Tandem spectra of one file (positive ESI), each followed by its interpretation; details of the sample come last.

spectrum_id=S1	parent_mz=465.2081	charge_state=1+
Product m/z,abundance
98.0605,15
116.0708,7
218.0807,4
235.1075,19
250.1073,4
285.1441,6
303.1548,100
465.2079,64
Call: Tentatively COC1=C(NC(CCC(N)=O)COC2OC(CO)C(O)C(O)C2O)CC(O)(CO)CC1=O or a related isomer (C19H32N2O11, [M+H]+). Confidence 0.51. Observed at 112 s.
Assigned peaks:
  465.2079 precursor
  303.1548 C13H23N2O6+
  285.1441 C13H21N2O5+
  250.1073 C13H16NO4+
  235.1075 C12H15N2O3+
  116.0708 C5H10NO2+
  98.0605 C5H8NO+
Ranked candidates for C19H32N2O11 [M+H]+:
  0.38 COC1=C(NC(CCC(N)=O)COC2OC(CO)C(O)C(O)C2O)CC(O)(CO)CC1=O
  0.18 COC1=C(NC(CCC(N)=O)COC2C(CO)OC(O)C(O)C2O)CC(O)(CO)CC1=O
  0.03 COC1=C(NC(CO)CCC(N)=O)CC(CO)(OC2C(CO)OC(O)C(O)C2O)CC1=O
  0.41 other

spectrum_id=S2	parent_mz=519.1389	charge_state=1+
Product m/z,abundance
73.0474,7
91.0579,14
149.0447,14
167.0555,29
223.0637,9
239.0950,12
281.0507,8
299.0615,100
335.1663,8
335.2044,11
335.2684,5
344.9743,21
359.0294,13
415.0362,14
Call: Reads as siloxane background ion. Confidence 0.95. Observed at 28 s.

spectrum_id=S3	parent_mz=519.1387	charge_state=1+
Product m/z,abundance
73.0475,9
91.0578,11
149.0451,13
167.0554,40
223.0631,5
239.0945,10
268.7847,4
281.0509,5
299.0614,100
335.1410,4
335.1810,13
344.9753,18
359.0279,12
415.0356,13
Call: Reads as siloxane background ion. Confidence 0.95. Observed at 7 s.

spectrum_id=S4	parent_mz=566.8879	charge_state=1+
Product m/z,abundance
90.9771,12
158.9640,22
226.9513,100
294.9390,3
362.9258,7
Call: Reads as inorganic or metal-containing ion. Confidence 0.80. Observed at 107 s.

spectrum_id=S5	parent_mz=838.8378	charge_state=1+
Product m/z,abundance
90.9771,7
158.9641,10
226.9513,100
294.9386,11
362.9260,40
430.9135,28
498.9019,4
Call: Probably not a sample metabolite as such: salt cluster ion, C12H8O20F6Na11+. Confidence 0.89. Observed at 107 s.

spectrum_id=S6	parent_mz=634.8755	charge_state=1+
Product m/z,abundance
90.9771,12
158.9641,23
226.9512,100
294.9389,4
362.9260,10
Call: Reads as inorganic or metal-containing ion. Confidence 0.80. Observed at 107 s.

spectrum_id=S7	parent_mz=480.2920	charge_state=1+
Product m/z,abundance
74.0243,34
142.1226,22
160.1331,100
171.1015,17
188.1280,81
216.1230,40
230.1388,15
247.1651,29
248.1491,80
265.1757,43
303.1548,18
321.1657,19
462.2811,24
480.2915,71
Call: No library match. Candidate ion formulas, none certain: C21H42N3O9+ 0.13. Neutral losses: H2O to 462.2811. Small ions: 74.0243 C2H4NO2+. Observed at 262 s.

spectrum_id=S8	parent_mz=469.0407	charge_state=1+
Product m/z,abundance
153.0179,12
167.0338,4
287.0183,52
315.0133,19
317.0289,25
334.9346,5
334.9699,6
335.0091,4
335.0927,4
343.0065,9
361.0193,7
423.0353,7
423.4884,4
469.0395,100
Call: Likely formula C22H12O12 ([M+H]+, ion C22H13O12+). Confidence 0.71. Observed at 261 s.
Assigned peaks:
  469.0395 precursor
  423.0353 C21H11O10+ loss of CH2O2
  361.0193 C16H9O10+
  317.0289 C15H9O8+
  153.0179 C7H5O4+

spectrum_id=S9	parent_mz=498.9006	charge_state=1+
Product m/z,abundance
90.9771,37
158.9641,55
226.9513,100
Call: Probably not a sample metabolite as such: salt cluster ion, C7H3O10F6Na6+. Confidence 0.96. Observed at 107 s.

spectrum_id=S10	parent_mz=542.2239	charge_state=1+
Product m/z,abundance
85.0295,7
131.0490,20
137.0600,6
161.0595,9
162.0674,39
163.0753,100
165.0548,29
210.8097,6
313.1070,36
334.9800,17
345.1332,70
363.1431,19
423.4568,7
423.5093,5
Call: Tentatively COc1cc(C2Oc3cc(CCCO)cc(OC4OC(CO)C(O)C(O)C4O)c3OC2CO)ccc1O or a related isomer (C25H32O12, [M+NH4]+). Likely class: Lignan glycosides. Confidence 0.51. Observed at 266 s.
Assigned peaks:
  363.1431 C19H23O7+
  345.1332 C19H21O6+
  165.0548 C9H9O3+
  163.0753 C10H11O2+
  162.0674 C10H10O2+•
  161.0595 C10H9O2+
  137.0600 C8H9O2+
  131.0490 C9H7O+
  85.0295 C4H5O2+
Ranked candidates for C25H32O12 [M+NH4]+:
  0.24 COc1cc(C2Oc3cc(CCCO)cc(OC4OC(CO)C(O)C(O)C4O)c3OC2CO)ccc1O
  0.04 COc1cc(C2Oc3cc(CCCO)cc(O)c3OC2CO)ccc1OC1OC(CO)C(O)C(O)C1O
  0.72 other

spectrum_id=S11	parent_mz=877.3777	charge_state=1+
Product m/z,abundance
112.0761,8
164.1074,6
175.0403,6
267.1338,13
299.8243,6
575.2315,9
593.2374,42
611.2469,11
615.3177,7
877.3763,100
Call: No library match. Formula: undetermined. Small ions: 164.1074 C10H14NO+, 112.0761 C6H10NO+. Observed at 272 s.

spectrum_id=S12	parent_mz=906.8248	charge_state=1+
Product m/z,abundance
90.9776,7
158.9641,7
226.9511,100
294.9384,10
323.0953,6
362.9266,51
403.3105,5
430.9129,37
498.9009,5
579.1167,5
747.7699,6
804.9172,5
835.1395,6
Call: Probably not a sample metabolite as such: salt cluster ion, C13H13O26Na14+. Confidence 0.90. Observed at 108 s.

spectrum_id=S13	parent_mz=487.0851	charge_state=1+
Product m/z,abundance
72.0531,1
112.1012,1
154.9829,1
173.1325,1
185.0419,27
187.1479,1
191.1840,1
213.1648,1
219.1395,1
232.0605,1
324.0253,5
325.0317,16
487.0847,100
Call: Tentatively Hyperoside, O=c1c(OC2OC(CO)C(O)C(O)C2O)c(-c2ccc(O)c(O)c2)oc2cc(O)cc(O)c12 or a related isomer (C21H20O12, [M+Na]+). Likely class: Flavonoids. Confidence 0.64. Observed at 271 s.
Assigned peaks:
  487.0847 precursor
  325.0317 C15H10NaO7+
  324.0253 C15H9NaO7+•
  185.0419 C6H10NaO5+
  173.1325 C13H17+
Ranked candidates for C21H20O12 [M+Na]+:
  0.64 Hyperoside, O=c1c(OC2OC(CO)C(O)C(O)C2O)c(-c2ccc(O)c(O)c2)oc2cc(O)cc(O)c12
  0.08 Isoquercitroside, O=c1c(OC2OC(C(O)CO)C(O)C2O)c(-c2ccc(O)c(O)c2)oc2cc(O)cc(O)c12
  0.28 other

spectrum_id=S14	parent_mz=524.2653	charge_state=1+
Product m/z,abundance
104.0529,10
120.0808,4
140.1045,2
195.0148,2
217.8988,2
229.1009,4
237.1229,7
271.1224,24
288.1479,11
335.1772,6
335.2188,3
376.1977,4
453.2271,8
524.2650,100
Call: Tentatively Met-Arg-Phe-Ala acetate salt, CSCCC(N)C(=O)NC(CCCN=C(N)N)C(=O)NC(Cc1ccccc1)C(=O)NC(C)C(=O)O or a related isomer (C23H37N7O5S, [M+H]+). Likely class: Polypeptides. Confidence 0.52. Observed at 56 s.
Assigned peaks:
  524.2650 precursor
  453.2271 C20H33N6O4S+ loss of C3H5NO
  376.1977 C18H26N5O4+
  335.2188 C16H27N6O2+
  288.1479 C11H22N5O2S+
  237.1229 C12H17N2O3+
  120.0808 C8H10N+
  104.0529 C4H10NS+
Ranked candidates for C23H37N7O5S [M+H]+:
  0.24 Met-Arg-Phe-Ala acetate salt, CSCCC(N)C(=O)NC(CCCN=C(N)N)C(=O)NC(Cc1ccccc1)C(=O)NC(C)C(=O)O
  0.76 other

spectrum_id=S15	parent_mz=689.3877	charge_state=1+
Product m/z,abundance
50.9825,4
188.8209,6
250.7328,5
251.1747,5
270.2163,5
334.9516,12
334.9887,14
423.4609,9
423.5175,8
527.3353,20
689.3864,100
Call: Tentative composition C36H58NaO11+. Observed at 271 s.

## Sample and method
Organism: Arctostaphylos uva-ursi
MS platform: Orbitrap Fusion
Setting: botanical garden, adult live plants
Material: stem
Dataset: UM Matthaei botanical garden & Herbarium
Tags: Plant peptides
MassIVE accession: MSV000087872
